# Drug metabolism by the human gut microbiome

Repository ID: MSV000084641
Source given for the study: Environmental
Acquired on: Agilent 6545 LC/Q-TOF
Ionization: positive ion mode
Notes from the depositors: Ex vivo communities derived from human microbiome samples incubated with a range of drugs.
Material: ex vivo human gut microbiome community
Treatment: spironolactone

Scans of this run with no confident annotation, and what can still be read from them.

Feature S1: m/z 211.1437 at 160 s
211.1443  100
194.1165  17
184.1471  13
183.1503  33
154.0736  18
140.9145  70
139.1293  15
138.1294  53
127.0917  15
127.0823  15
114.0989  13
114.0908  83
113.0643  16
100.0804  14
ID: [M+H]+ of C11H18N2O2; a weak lead is Cyclo(proline-leucine), CC(C)CC1NC(=O)C2CCCN2C1=O or something close to it.

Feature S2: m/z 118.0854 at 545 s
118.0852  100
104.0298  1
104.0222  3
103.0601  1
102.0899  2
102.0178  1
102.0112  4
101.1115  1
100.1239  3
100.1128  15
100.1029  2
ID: Best ion formula, uncertain: C5H12NO2+.

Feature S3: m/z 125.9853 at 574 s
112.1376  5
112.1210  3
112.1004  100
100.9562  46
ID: Likely inorganic or metal-containing ion. This scan alone may not settle the call. (p = 0.68)

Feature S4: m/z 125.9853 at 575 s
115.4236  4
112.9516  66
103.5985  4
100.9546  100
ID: Likely inorganic or metal-containing ion. This scan alone may not settle the call. (p = 0.70)

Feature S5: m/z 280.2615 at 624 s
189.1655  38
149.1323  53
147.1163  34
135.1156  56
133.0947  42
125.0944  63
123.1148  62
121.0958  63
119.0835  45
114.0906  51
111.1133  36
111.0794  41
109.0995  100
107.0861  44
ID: Low-mass fragments fit 149.1323 C11H17+, 107.0861 C8H11+. No formula scored well. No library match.

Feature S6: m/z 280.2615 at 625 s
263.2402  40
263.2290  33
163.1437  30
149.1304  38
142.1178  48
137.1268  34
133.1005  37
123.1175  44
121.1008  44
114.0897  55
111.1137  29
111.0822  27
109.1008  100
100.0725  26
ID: Low-mass fragments fit 121.1008 C9H13+, 109.1008 C8H13+. No formula scored well. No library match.
